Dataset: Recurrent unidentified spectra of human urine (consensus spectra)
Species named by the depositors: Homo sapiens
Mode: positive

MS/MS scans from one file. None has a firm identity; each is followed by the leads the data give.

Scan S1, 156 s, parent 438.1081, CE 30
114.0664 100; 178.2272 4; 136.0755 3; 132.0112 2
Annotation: Fragments with one fitting formula: 114.0664 C4H8N3O+. Candidate ion formulas, none certain: C17H20N5O7S+ (score 0.31, explains 65%).

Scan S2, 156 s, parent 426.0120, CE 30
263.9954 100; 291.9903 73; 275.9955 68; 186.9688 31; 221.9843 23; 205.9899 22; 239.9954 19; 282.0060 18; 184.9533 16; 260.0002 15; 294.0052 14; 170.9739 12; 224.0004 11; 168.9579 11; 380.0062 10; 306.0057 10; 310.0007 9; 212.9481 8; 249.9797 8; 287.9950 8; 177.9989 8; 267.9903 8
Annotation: Likely iron adduct ion: FeC15H16NO10+.

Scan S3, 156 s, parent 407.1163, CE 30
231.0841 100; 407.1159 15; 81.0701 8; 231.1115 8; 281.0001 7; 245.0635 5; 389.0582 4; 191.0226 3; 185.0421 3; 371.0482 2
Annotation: Mass differences fit C6H8O6 to 231.0841. Fragments with one fitting formula: 81.0701 C6H9+.

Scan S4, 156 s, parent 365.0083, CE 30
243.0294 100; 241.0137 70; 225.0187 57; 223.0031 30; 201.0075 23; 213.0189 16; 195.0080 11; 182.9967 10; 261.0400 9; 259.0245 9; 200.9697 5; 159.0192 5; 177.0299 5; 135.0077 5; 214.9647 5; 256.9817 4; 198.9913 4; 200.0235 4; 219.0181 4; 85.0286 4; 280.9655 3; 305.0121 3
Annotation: Likely metal adduct ion.

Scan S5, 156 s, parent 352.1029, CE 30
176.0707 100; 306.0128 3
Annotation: Tentative composition C16H18NO8+.
Peak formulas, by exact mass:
  176.0707 C10H10NO2+ (loss of C6H8O6)

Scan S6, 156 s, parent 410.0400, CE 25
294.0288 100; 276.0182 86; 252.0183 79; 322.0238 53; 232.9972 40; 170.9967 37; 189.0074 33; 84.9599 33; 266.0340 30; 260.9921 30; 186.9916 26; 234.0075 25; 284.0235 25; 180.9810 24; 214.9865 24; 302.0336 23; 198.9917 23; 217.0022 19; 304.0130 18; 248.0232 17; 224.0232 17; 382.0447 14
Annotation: Likely metal adduct ion.

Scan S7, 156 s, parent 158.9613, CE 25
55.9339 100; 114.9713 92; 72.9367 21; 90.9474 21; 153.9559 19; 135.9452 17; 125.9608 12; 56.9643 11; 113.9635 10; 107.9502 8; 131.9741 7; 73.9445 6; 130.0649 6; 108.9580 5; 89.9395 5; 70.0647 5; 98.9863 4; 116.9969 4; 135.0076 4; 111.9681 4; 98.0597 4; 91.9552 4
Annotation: Likely inorganic or metal-containing ion.

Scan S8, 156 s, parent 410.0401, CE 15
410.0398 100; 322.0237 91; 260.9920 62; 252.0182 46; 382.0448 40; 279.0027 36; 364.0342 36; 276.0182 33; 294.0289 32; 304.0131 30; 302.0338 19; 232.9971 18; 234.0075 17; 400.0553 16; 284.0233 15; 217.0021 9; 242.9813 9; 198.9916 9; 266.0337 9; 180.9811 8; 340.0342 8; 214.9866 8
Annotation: Likely metal adduct ion.
